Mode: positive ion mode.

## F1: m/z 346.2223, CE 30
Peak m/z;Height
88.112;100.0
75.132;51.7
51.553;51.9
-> Tentative composition C17H32NO6+. This scan alone may not settle the call. Some main peaks are unassigned, so the spectrum may be mixed. Retention 18.8 min.

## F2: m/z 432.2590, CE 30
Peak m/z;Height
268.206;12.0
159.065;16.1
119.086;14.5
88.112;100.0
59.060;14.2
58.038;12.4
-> Small ions: 159.065 C7H11O4+, 88.112 C5H14N+, 59.060 C2H7N2+. The spectrum may be mixed. Retention 18.8 min.

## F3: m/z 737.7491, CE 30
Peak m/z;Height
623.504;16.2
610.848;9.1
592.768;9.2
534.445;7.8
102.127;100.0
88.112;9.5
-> Small ions: 102.127 C6H16N+, 88.112 C5H14N+. Tentative formulas, best first: C47H97N2O3+ (50% of fragment height). Retention 18.8 min.

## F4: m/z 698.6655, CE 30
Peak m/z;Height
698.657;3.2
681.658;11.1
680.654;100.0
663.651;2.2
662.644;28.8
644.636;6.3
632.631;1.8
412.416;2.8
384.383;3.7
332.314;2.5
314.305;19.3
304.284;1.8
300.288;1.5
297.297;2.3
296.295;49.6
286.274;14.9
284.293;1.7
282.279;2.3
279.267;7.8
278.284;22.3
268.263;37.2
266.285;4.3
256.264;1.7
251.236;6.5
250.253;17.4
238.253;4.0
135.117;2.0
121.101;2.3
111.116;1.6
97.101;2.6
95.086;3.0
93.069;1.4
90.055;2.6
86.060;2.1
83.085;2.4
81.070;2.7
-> Precursor loses H2O to 680.654, 2 H2O to 662.644. Ion C43H88NO5+, likely [M+H]+ of C43H87NO5; structure open. Likely class: Sphingolipids. Estimated probability 0.97. Retention 18.8 min.

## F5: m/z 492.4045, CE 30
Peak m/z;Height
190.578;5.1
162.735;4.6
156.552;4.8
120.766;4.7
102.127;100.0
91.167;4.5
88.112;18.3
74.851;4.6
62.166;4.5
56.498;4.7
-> Main product ions: 102.127 C6H16N+, 88.112 C5H14N+. Tentative composition C30H54NO4+. Estimated probability 0.78. Retention 18.8 min.

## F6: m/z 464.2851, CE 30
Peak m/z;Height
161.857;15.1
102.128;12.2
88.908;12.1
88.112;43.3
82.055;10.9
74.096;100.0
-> Tentative composition C22H42NO9+. Another ion of the same compound would help confirm this. Estimated probability 0.80. The spectrum may be mixed. Retention 18.8 min.

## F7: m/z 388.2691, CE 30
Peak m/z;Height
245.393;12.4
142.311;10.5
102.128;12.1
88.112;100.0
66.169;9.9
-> Tentative composition C20H38NO6+. This scan alone may not settle the call. Estimated probability 0.77. The spectrum may be mixed. Retention 18.8 min.

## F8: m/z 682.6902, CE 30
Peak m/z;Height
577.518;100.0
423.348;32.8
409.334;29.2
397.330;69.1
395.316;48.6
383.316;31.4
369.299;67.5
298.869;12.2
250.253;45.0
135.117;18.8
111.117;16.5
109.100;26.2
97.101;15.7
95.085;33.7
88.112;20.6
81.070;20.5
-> Ion formula C43H89N2O3+; adduct and structure open. The selected precursor is its M+1 isotope peak. Retention 18.8 min.

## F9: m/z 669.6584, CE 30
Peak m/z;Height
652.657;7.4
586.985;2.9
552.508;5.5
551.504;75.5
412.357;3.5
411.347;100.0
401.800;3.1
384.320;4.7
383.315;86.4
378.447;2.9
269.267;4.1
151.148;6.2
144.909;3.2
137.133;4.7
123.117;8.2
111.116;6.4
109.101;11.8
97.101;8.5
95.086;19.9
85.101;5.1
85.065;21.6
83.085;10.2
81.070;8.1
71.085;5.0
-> Tentative composition C42H86NO4+. The selected precursor is its M+1 isotope peak. Retention 18.8 min.

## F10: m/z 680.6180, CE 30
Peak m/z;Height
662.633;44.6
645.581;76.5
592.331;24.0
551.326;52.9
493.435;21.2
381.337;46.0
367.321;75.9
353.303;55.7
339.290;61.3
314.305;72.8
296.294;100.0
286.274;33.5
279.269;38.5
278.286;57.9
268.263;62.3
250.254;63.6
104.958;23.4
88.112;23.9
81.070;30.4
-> Precursor loses H2O + NH3 to 645.581. Ion formula C42H82NO5+; adduct and structure open. Retention 18.8 min.

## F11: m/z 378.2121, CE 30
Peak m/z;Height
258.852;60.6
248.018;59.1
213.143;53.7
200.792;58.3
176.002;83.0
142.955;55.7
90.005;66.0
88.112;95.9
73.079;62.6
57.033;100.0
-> Ion formula C17H32NO8+; adduct and structure open. This scan alone may not settle the call. Some main peaks are unassigned, so the spectrum may be mixed. Retention 18.8 min.

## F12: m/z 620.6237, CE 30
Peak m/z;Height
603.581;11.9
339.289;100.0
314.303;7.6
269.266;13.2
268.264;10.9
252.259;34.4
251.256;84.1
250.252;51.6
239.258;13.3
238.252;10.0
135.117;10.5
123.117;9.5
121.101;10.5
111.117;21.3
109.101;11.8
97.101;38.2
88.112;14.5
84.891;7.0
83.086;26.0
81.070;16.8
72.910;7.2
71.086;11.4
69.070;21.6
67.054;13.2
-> Small ions: 111.117 C8H15+, 97.101 C7H13+, 83.086 C6H11+, 81.070 C6H9+, 69.070 C5H9+. Retention 18.8 min.

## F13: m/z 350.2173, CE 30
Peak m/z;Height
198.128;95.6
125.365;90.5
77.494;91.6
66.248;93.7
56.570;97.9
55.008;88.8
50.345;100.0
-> Ion formula C16H32NO7+; adduct and structure open. This scan alone may not settle the call. Some main peaks are unassigned, so the spectrum may be mixed. Retention 18.8 min.

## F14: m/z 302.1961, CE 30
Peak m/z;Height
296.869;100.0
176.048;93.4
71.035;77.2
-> Tentative composition C15H28NO5+. This scan alone may not settle the call. Retention 18.8 min.

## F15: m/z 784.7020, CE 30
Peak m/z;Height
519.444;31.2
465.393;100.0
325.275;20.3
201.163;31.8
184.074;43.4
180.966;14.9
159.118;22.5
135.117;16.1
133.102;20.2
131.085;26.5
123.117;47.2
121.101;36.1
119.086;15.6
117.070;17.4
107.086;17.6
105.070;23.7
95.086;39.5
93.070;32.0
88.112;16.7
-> Small ions: 131.085 C10H11+, 121.101 C9H13+, 105.070 C8H9+, 95.086 C7H11+, 93.070 C7H9+. Retention 18.8 min.

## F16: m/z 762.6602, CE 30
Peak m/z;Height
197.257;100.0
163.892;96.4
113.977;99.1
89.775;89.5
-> Tentative composition C47H88NO6+. This scan alone may not settle the call. Retention 18.8 min.

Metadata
Species: Caenorhabditis elegans
Mass spectrometer: Thermo Orbitrap ID-X Tribrid
Medium: NGM plates with OP50, 51 mM NaCl
Time: day 1 adult
Method: positive mode lipidomics, C18
Material: whole worms (day 1 adults)
Genotype: wild type
Sample: sample source: C.Elegans tissue
Data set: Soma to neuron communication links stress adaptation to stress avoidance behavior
